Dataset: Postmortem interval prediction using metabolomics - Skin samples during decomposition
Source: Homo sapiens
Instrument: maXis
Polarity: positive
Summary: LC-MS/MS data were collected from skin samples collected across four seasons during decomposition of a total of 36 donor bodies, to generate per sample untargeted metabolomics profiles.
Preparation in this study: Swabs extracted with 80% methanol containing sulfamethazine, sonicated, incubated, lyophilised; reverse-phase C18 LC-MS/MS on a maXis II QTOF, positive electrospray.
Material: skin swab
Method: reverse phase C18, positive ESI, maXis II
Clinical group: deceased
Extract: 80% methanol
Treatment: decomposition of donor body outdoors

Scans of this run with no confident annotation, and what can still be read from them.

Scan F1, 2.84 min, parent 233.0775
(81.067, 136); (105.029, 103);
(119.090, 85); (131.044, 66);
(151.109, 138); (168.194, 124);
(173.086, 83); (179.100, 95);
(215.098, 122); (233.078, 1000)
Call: Best ion formula, uncertain: C11H14NaO4+. This ion alone may not settle the call.

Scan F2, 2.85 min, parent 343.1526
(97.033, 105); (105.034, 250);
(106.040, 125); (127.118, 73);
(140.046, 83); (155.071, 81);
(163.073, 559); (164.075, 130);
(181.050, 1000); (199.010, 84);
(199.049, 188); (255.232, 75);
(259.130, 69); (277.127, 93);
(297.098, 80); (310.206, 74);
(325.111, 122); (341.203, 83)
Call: Best ion formula, uncertain: C20H23O5+. Confidence 0.60.
Chance of each structure for C20H22O5 [M+H]+: Di(propylene glycol) dibenzoate, CC(COCC(C)OC(=O)c1ccccc1)OC(=O)c1ccccc1 0.18; other 0.82

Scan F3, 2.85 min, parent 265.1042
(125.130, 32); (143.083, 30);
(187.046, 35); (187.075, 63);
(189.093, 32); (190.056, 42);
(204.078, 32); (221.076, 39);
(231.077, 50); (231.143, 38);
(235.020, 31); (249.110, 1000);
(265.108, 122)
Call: Best ion formula, uncertain: C12H18NaO5+.

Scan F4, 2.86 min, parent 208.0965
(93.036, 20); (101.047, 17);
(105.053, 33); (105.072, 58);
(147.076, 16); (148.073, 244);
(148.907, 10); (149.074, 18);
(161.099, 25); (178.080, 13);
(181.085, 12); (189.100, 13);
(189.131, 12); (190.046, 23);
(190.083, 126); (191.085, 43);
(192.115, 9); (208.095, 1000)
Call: Best ion formula, uncertain: C11H14NO3+.

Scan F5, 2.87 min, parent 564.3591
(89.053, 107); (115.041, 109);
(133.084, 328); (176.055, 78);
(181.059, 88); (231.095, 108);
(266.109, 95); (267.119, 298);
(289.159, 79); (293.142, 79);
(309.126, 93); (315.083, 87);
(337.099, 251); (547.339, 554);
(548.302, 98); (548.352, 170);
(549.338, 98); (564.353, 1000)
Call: Best ion formula, uncertain: C24H54NO13+. A better scan would help confirm this.

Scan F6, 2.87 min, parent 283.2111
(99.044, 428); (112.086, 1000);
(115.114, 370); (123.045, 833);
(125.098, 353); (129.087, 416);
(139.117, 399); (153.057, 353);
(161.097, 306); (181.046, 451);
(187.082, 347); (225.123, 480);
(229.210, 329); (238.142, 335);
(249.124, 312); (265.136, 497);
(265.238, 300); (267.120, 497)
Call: Small ions: 125.098 C8H13O+.

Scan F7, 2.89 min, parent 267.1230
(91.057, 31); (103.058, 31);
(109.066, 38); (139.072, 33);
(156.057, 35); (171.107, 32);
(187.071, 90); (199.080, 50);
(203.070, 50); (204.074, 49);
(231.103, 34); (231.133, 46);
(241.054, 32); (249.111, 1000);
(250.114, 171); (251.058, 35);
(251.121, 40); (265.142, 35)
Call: Best ion formula, uncertain: C15H15N4O+. A better scan would help confirm this.

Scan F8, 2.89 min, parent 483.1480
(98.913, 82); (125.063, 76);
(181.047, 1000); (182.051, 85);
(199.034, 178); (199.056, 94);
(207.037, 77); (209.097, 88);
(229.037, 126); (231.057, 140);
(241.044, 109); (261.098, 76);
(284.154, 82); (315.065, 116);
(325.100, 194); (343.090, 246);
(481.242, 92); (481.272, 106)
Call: Composition C22H27O12+; not identified further. A better scan would help confirm this. Much of the strong signal is not assigned to this ion.

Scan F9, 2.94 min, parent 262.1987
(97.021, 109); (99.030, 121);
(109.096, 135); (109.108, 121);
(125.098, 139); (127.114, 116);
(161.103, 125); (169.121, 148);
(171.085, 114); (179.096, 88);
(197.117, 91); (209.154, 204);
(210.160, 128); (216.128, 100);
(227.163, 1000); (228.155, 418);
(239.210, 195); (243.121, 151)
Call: Mass differences fit H2O + NH3 to 227.163. C13H28NO4+; most likely C13H24O4 as [M+NH4]+. No structure assigned. A better scan would help confirm this. Confidence 0.92.

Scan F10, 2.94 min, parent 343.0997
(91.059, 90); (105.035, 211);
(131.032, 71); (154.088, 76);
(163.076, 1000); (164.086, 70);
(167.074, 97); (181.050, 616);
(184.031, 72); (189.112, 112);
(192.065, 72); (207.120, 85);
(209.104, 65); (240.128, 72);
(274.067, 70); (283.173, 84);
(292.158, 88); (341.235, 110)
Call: Mass differences fit C6H10O5 to 181.050. C15H19O9+; most likely C15H18O9 as [M+H]+. No structure assigned. A better scan would help confirm this. Confidence 0.72.

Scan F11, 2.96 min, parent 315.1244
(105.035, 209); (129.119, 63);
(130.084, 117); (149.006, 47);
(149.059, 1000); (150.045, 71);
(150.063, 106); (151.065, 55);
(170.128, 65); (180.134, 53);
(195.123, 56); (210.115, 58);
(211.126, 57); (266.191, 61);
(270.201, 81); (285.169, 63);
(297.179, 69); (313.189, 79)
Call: Tentatively Diethylene glycol dibenzoate, O=C(OCCOCCOC(=O)c1ccccc1)c1ccccc1 or a related isomer (C18H18O5, [M+H]+). Confidence 0.58.
Chance of each structure for C18H18O5 [M+H]+: Diethylene glycol dibenzoate, O=C(OCCOCCOC(=O)c1ccccc1)c1ccccc1 0.43; other 0.57

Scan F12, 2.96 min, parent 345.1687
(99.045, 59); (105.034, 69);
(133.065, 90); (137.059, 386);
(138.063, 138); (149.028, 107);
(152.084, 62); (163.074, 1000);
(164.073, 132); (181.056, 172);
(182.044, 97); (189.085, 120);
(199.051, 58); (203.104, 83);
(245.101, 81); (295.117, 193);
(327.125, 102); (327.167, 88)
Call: Fragment formulas: 163.074 C10H11O2+, 137.059 C8H9O2+, 133.065 C9H9O+, 105.034 C7H5O+, 99.045 C5H7O2+. C20H25O5+; most likely C20H24O5 as [M+H]+. No structure assigned. Confidence 0.84.

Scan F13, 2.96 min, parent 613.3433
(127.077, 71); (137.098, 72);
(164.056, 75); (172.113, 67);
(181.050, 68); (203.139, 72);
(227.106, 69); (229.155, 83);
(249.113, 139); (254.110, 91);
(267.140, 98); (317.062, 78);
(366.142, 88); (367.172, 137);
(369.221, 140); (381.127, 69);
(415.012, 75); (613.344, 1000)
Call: Best ion formula, uncertain: C26H54NaO14+. This ion alone may not settle the call.

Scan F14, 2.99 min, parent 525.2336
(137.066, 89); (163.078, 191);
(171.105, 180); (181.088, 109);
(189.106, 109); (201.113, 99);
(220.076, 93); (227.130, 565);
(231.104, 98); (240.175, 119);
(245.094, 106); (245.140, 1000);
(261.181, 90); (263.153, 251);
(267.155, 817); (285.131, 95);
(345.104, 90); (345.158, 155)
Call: Best ion formula, uncertain: C26H37O11+. A better scan would help confirm this. Confidence 0.85.
Chance of each structure for C26H36O11 [M+H]+: Secoisolariciresinol monoglucoside, COc1cc(CC(CO)C(COC2OC(CO)C(O)C(O)C2O)Cc2ccc(O)c(OC)c2)ccc1O 0.28; COc1cc(CC(CO)C(CO)Cc2ccc(OC3OC(CO)C(O)C(O)C3O)c(OC)c2)ccc1O 0.13; COc1cc(C(CCO)C(CCOC2OC(CO)C(O)C(O)C2O)c2ccc(O)c(OC)c2)ccc1O 0.04; other 0.55

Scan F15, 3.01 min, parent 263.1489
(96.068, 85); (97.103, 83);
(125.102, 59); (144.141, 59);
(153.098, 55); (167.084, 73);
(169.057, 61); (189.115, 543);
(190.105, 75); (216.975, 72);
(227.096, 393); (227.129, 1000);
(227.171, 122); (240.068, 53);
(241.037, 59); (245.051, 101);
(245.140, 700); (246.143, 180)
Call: Mass differences fit H2O to 245.140, 2 H2O to 227.129. C12H23O6+; most likely C12H22O6 as [M+H]+. No structure assigned. Class: Hydroxy acids and derivatives. A better scan would help confirm this. Confidence 0.93.

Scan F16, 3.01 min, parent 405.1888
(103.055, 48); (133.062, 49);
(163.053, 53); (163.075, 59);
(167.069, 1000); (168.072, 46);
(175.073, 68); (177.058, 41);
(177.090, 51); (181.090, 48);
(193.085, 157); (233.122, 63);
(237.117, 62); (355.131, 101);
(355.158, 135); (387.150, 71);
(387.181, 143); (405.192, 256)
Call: Mass differences fit H2O to 387.181. C22H29O7+; most likely C22H28O7 as [M+H]+. No structure assigned. Confidence 0.80.
Chance of each structure: 5,5'-Dimethoxysecoisolariciresinol, COc1cc(CC(CO)C(CO)Cc2cc(OC)c(O)c(OC)c2)cc(OC)c1O as [M+H-H2O]+ 0.08; COc1cc(CC2COCC2Cc2cc(OC)c(O)c(OC)c2)cc(OC)c1O as [M+H]+ (in silico) 0.07; COc1cc(CCC(=O)CC(O)CCc2cc(OC)c(O)c(OC)c2)ccc1O as [M+H]+ 0.04; COc1cc(CCC2CC(O)CC(c3cc(OC)c(O)c(OC)c3)O2)ccc1O as [M+H]+ 0.04; other 0.77

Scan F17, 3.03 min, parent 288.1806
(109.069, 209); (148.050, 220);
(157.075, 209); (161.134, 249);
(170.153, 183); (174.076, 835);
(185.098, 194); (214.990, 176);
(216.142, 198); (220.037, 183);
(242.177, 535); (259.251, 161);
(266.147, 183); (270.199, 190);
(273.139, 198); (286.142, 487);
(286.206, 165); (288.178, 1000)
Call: Mass differences fit CH2O2 to 242.177. Best ion formula, uncertain: C14H26NO5+. A better scan would help confirm this.

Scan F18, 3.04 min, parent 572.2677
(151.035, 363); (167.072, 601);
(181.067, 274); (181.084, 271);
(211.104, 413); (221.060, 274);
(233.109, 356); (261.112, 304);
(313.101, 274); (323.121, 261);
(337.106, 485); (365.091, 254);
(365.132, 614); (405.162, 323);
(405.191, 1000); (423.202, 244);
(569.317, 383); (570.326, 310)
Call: Best ion formula, uncertain: C27H42NO12+. Confidence 0.58.

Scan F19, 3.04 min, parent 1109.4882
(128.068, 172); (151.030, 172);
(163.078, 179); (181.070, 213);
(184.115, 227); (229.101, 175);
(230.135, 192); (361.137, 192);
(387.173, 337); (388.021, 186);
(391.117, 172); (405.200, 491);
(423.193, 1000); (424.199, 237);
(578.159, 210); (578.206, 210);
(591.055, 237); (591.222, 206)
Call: Composition C54H77O24+; not identified further. A better scan would help confirm this. Confidence 0.91.
Chance of each structure for C27H38O12 [2M+H]+: Ssioriside, COc1cc(CC(CO)C(COC2OCC(O)C(O)C2O)Cc2cc(OC)c(O)c(OC)c2)cc(OC)c1O 0.30; other 0.70

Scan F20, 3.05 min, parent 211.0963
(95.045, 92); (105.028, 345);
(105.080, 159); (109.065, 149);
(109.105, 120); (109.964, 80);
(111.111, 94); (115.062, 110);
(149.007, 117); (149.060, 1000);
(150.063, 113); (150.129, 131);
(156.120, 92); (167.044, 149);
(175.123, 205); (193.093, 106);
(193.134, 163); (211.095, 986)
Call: Composition C11H15O4+; not identified further. A better scan would help confirm this.

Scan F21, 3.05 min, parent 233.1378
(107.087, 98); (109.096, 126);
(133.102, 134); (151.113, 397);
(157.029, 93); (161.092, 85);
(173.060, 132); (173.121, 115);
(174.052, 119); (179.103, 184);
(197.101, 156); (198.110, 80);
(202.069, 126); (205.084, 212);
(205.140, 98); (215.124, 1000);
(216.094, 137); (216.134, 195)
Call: Composition C11H21O5+; not identified further. A better scan would help confirm this.

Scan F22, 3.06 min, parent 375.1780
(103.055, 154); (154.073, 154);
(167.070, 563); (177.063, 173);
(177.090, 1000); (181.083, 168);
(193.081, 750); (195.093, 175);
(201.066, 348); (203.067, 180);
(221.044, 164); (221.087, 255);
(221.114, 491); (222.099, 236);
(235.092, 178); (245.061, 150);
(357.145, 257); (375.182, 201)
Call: Best ion formula, uncertain: C21H27O6+. A better scan would help confirm this. Much of the strong signal is not assigned to this ion.

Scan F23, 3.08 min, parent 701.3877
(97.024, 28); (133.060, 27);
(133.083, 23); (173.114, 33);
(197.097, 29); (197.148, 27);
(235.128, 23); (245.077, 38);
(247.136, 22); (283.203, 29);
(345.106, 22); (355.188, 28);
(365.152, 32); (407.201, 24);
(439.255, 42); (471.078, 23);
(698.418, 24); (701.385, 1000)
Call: [M+Na]+ of C30H62O16; best candidate, uncertain: HO-PEG15-OH, OCCOCCOCCOCCOCCOCCOCCOCCOCCOCCOCCOCCOCCOCCOCCO. This ion alone may not settle the call. Confidence 0.55.

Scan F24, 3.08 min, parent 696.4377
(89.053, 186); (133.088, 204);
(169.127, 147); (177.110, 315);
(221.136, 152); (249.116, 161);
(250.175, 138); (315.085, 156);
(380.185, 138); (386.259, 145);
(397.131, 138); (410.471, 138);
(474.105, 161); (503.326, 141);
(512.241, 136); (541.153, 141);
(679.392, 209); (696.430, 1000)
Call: Best ion formula, uncertain: C30H66NO16+. A better scan would help confirm this.

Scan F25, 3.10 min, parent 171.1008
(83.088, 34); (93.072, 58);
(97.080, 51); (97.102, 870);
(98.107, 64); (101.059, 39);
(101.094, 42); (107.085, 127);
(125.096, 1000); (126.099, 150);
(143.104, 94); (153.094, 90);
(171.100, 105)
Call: Mass differences fit CH2O2 to 125.096, CH2O2 + H2O to 107.085, C2H2O3 to 97.102. Composition C9H15O3+; not identified further. A better scan would help confirm this. Confidence 0.98.
